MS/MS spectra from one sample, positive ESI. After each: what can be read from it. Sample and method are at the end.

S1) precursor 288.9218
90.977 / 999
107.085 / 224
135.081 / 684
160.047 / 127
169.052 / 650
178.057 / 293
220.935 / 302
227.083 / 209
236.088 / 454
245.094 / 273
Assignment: Likely inorganic or metal-containing ion. A better scan would help confirm this. It comes off at 4.4 min.

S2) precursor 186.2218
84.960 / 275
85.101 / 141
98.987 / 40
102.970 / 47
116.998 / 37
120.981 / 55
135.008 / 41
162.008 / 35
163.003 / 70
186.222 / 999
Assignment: Composition C12H28N+; not identified further. It comes off at 4.1 min.

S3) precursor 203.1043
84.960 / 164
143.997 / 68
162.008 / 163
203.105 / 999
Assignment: Composition C11H16NaO2+; not identified further. This ion alone may not settle the call. It comes off at 3.8 min.

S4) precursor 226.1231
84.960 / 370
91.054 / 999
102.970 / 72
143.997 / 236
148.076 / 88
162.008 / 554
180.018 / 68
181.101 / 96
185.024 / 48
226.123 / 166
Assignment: Best ion formula, uncertain: C15H16NO+. It comes off at 4.2 min.

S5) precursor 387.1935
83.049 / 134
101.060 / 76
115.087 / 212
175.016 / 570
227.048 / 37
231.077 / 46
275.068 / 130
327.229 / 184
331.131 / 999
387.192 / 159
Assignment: Best ion formula, uncertain: C21H27N2O5+. A better scan would help confirm this. It comes off at 4.4 min.

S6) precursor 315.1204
81.070 / 108 C6H9+
95.086 / 125 C7H11+
105.034 / 153 C7H5O+
109.101 / 99 C8H13+
121.101 / 61 C9H13+
135.117 / 52 C10H15+
149.060 / 999 C9H9O2+
203.127 / 49
279.232 / 238
315.121 / 947 C16H20NaO5+ (precursor)
Assignment: C16H20NaO5+; most likely C16H20O5 as [M+Na]+. No structure assigned. A better scan would help confirm this. It comes off at 4.1 min.
Candidates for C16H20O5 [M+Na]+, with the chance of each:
  0.39 2-[2-(2-prop-2-ynoxyethoxy)ethoxy]ethyl benzoate, C#CCOCCOCCOCCOC(=O)c1ccccc1
  0.61 something else

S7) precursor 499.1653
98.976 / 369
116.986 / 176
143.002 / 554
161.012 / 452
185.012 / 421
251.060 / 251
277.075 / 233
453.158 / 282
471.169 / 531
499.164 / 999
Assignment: Mass differences fit CO to 471.169. It comes off at 4.5 min.

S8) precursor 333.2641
81.070 / 701 C6H9+
85.101 / 240 C6H13+
95.086 / 597 C7H11+
109.101 / 519 C8H13+
113.096 / 327 C7H13O+
121.101 / 295 C9H13+
127.112 / 260 C8H15O+
133.101 / 232 C10H13+
135.117 / 328 C10H15+
279.232 / 999 C18H31O2+ (loss of 3 H2O)
Assignment: C18H37O5+; most likely C18H36O5 as [M+H]+. No structure assigned. Likely class: Fatty Acyls. It comes off at 4.1 min.
Candidates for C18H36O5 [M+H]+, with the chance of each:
  0.09 9,11,12-trihydroxyoctadecanoic acid, CCCCCCC(O)C(O)CC(O)CCCCCCCC(=O)O
  0.06 10,11,12-trihydroxyoctadecanoic acid, CCCCCCC(O)C(O)C(O)CCCCCCCCC(=O)O
  0.05 9,10,12-trihydroxyoctadecanoic acid, CCCCCCC(O)CC(O)C(O)CCCCCCCC(=O)O
  0.80 something else

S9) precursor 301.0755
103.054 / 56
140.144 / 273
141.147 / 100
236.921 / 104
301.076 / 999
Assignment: Best ion formula, uncertain: C14H13N4O2S+. A better scan would help confirm this. It comes off at 4.0 min.

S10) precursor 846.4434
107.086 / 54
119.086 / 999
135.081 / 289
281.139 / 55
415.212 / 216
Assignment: Low-mass fragments fit 135.081 C9H11O+, 119.086 C9H11+, 107.086 C8H11+. It comes off at 4.5 min.

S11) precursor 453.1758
83.049 / 96 C5H7O+
111.044 / 115 C6H7O2+
149.023 / 334 C8H5O3+
155.070 / 999 C8H11O3+
193.050 / 862 C10H9O4+
237.076 / 343 C12H13O5+
255.087 / 116 C12H15O6+
281.102 / 245 C14H17O6+
409.150 / 253 C20H25O9+ (loss of C2H4O)
453.176 / 874 C22H29O10+ (precursor)
Assignment: [M+H]+ of C22H28O10; a weak lead is O=C1CCCCC(=O)OCCOCCOC(=O)c2cccc(c2)C(=O)OCCOCCO1 or something close to it. Likely class: Carboxylic acids and derivatives. It comes off at 3.9 min.
Candidates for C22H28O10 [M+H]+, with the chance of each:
  0.30 O=C1CCCCC(=O)OCCOCCOC(=O)c2ccccc2C(=O)OCCOCCO1
  0.23 O=C1CCCCC(=O)OCCOCCOC(=O)c2cccc(c2)C(=O)OCCOCCO1
  0.03 O=C1CCCCC(=O)OCCOCCOC(=O)c2ccc(cc2)C(=O)OCCOCCO1 (in silico)
  0.44 something else

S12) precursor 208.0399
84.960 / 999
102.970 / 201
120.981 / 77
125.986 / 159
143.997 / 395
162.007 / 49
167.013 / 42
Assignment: Reads as calcium adduct ion (CaC7H10N3O2+). It comes off at 4.2 min.

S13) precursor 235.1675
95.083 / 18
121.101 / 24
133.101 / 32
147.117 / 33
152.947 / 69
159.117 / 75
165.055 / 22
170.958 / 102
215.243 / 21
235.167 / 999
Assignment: Composition C13H24NaO2+; not identified further. This ion alone may not settle the call. It comes off at 3.8 min.

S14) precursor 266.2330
97.101 / 60 C7H13+
101.096 / 63 C6H13O+
115.112 / 999 C7H15O+
117.091 / 338 C6H13O2+
173.154 / 925 C10H21O2+ (loss of C3H11NO2)
175.133 / 31
249.207 / 540 C13H29O4+ (loss of NH3)
Assignment: [M+NH4]+ of C13H28O4; best candidate, uncertain: Tri(propylene glycol) butyl ether, CCCCOCC(C)OCC(C)OCC(C)O. Likely class: Organooxygen compounds. It comes off at 3.8 min.
Candidates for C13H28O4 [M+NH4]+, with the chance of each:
  0.58 Tri(propylene glycol) butyl ether, CCCCOCC(C)OCC(C)OCC(C)O
  0.08 3-[3-(3-butoxypropoxy)propoxy]propan-1-ol, CCCCOCCCOCCCOCCCO
  0.34 something else

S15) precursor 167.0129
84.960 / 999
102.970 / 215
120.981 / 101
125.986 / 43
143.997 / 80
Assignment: Likely inorganic or metal-containing ion. It comes off at 3.9 min.

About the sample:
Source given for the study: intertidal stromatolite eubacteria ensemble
MS platform: Q Exactive
Preparation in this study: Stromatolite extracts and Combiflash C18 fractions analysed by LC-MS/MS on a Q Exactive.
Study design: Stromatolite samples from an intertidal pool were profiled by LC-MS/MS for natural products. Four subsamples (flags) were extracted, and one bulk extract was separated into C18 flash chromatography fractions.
Setting: intertidal pool
Project: South African Stromatolites 03/18 Scoenmakerskop
